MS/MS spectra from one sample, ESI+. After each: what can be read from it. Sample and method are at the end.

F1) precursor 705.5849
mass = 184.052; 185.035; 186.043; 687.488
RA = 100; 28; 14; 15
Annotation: Tentative composition C47H77O4+. This scan alone may not settle the call. Observed at 18.6 min.

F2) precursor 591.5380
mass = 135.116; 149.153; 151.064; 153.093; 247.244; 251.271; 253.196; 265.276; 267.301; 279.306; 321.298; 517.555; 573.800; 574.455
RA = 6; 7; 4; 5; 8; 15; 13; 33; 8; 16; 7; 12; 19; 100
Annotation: Tentative composition C38H71O4+. This scan alone may not settle the call. Some main peaks are unassigned, so the spectrum may be mixed. Observed at 18.0 min.

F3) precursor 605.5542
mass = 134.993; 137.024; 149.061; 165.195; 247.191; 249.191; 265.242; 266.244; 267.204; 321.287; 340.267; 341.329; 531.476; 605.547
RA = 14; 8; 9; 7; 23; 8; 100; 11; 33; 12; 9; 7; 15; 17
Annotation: Tentative composition C39H73O4+. This scan alone may not settle the call. Some main peaks are unassigned, so the spectrum may be mixed. Observed at 17.6 min.

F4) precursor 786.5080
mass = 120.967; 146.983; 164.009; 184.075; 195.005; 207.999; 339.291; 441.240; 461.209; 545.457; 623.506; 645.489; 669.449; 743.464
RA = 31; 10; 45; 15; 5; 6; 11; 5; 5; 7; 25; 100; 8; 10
ion = -; C2H5NaO4P+; C2H8NNaO4P+; -; C3H9NaO6P+; C3H8NNaO6P+; C21H39O3+; C21H39NaO6P+; C23H35NaO6P+; C33H62NaO4+; -; -; C35H67NaO8P+; C41H69NaO8P+
Annotation: Tentative composition C43H74NNaO8P+. Class: Glycerophospholipids. (p = 0.80). Observed at 18.3 min.

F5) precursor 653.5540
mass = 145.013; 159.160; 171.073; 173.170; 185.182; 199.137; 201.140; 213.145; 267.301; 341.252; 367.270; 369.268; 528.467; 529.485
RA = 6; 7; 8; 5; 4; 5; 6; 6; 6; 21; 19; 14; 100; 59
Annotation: Composition C43H73O4+; not identified further. This scan alone may not settle the call. Some main peaks are unassigned, so the spectrum may be mixed. Observed at 17.5 min.

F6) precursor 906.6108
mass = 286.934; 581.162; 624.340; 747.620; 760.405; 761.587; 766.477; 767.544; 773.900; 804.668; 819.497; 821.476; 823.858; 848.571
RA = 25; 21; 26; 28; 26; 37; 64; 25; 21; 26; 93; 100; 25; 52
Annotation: Tentative composition C47H89NO13P+. This scan alone may not settle the call. Observed at 17.9 min.

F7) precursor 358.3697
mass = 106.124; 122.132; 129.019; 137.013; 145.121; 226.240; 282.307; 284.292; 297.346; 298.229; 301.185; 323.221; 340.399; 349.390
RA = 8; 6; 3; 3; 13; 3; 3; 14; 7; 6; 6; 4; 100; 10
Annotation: Composition C22H48NO2+; not identified further. This scan alone may not settle the call. Observed at 17.4 min.

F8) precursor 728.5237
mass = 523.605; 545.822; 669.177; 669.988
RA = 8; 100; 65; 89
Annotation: Composition C38H76NNaO8P+; not identified further. This scan alone may not settle the call. Some main peaks are unassigned, so the spectrum may be mixed. Observed at 18.4 min.

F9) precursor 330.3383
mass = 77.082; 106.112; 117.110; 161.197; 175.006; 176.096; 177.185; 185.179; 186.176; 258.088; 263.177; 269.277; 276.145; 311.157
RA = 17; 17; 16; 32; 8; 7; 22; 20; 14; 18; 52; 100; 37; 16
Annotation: Composition C20H44NO2+; not identified further. Some main peaks are unassigned, so the spectrum may be mixed. Observed at 18.1 min.

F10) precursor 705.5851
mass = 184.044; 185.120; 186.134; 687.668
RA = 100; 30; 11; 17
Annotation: Tentative composition C47H77O4+. This scan alone may not settle the call. Some main peaks are unassigned, so the spectrum may be mixed. Observed at 18.5 min.

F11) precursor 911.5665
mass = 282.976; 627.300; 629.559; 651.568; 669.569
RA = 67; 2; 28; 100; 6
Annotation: C47H85NaO13P+; most likely C47H85O13P as [M+Na]+. No structure assigned. This scan alone may not settle the call. (p = 0.75). Observed at 18.0 min.

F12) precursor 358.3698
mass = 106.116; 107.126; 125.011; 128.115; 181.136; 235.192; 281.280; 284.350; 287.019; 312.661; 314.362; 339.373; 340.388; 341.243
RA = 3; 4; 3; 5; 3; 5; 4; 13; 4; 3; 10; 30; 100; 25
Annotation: Tentative composition C22H48NO2+. Some main peaks are unassigned, so the spectrum may be mixed. Observed at 17.8 min.

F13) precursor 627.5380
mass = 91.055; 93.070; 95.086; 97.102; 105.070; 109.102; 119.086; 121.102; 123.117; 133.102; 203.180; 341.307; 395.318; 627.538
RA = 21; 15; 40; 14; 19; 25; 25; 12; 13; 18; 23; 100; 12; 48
ion = C7H7+; C7H9+; C7H11+; C7H13+; C8H9+; C8H13+; C9H11+; C9H13+; C9H15+; C10H13+; C15H23+; C21H41O3+; C24H43O4+; precursor
Annotation: Tentative composition C41H71O4+. Observed at 17.4 min.

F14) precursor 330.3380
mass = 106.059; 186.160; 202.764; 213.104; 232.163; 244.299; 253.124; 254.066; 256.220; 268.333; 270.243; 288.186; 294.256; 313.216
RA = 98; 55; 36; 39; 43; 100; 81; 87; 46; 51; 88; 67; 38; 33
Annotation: Tentative composition C20H44NO2+. Some main peaks are unassigned, so the spectrum may be mixed. Observed at 18.4 min.

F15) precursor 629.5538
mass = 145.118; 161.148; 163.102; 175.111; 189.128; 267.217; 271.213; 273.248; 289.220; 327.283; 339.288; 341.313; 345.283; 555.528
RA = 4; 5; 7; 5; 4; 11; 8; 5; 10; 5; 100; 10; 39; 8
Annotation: Tentative composition C41H73O4+. Observed at 17.9 min.

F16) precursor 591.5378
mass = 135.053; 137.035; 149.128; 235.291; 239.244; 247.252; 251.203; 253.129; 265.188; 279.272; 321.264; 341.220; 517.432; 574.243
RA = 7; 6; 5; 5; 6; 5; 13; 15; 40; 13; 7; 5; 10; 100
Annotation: Tentative composition C38H71O4+. Some main peaks are unassigned, so the spectrum may be mixed. Observed at 17.9 min.

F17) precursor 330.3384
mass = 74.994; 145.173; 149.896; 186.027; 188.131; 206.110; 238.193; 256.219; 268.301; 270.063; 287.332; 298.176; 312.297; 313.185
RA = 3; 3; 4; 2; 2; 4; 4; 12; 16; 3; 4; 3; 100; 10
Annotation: Composition C20H44NO2+; not identified further. Some main peaks are unassigned, so the spectrum may be mixed. Observed at 17.6 min.

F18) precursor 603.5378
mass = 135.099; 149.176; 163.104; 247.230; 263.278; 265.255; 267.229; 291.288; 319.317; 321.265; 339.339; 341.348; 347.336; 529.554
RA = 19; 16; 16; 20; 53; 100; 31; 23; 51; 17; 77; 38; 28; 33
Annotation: Tentative composition C39H71O4+. Some main peaks are unassigned, so the spectrum may be mixed. Observed at 17.5 min.

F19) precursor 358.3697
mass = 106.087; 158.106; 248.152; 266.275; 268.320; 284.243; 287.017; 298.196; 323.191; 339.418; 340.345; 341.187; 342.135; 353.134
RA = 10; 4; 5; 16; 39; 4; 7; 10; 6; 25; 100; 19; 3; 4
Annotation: Tentative composition C22H48NO2+. Observed at 18.1 min.

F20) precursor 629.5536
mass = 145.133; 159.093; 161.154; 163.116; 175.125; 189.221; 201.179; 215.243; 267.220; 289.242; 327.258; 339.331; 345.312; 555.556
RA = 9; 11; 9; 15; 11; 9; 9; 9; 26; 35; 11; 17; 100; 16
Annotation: Tentative composition C41H73O4+. Some main peaks are unassigned, so the spectrum may be mixed. Observed at 18.1 min.

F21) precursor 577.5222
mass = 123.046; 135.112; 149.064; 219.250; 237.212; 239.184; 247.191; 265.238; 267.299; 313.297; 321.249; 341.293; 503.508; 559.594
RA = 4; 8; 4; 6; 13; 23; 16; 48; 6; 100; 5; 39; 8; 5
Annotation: Tentative composition C37H69O4+. This scan alone may not settle the call. Some main peaks are unassigned, so the spectrum may be mixed. Observed at 17.5 min.

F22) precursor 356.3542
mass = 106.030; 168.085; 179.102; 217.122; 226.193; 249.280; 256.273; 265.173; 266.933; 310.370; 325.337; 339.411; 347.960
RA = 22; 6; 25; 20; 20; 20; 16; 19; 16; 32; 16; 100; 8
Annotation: Composition C22H46NO2+; not identified further. Observed at 17.8 min.

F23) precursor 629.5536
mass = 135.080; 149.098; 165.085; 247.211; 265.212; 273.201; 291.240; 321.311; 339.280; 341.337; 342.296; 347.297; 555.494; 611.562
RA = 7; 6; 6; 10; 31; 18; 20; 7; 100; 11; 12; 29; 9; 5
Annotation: Tentative composition C41H73O4+. This scan alone may not settle the call. Some main peaks are unassigned, so the spectrum may be mixed. Observed at 17.8 min.

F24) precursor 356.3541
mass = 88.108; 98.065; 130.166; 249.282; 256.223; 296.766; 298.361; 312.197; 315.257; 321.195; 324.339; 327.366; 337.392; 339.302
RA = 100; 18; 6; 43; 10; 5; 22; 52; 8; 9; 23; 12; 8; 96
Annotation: Composition C22H46NO2+; not identified further. Some main peaks are unassigned, so the spectrum may be mixed. Observed at 18.3 min.

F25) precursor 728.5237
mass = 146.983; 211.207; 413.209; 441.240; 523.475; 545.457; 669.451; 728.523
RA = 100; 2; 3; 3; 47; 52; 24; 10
ion = C2H5NaO4P+; -; -; -; C33H63O4+; C33H62NaO4+; C35H67NaO8P+; precursor
Annotation: C38H76NNaO8P+; most likely C38H76NO8P as [M+Na]+. No structure assigned. Class: Glycerophospholipids. (p = 0.90). Observed at 18.4 min.

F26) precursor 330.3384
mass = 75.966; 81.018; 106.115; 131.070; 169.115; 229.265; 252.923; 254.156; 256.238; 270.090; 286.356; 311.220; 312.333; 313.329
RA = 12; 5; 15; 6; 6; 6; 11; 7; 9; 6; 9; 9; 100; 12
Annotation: Tentative composition C20H44NO2+. Observed at 17.7 min.

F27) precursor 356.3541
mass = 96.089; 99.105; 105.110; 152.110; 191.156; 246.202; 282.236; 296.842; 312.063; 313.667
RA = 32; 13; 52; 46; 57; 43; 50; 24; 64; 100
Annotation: Tentative composition C22H46NO2+. Some main peaks are unassigned, so the spectrum may be mixed. Observed at 17.5 min.

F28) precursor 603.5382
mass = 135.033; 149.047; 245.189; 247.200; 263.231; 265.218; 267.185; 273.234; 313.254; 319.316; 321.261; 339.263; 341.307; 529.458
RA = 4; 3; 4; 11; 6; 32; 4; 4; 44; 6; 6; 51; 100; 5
ion = -; -; -; -; -; C17H29O2+; -; -; C22H33O+; -; -; -; C21H41O3+; -
Annotation: Tentative composition C39H71O4+. (p = 0.86). Observed at 17.7 min.

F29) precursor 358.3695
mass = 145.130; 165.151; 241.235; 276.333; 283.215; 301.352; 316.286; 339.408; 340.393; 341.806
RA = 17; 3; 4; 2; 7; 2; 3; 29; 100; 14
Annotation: Tentative composition C22H48NO2+. Some main peaks are unassigned, so the spectrum may be mixed. Observed at 17.9 min.

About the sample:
Sample origin: Homo sapiens
Mass spectrometer: LTQ Orbitrap Velos
Sample: treatment: viral protein orf10 plasmid; strain: HEK293T; material: cells; time: 48 h
Title: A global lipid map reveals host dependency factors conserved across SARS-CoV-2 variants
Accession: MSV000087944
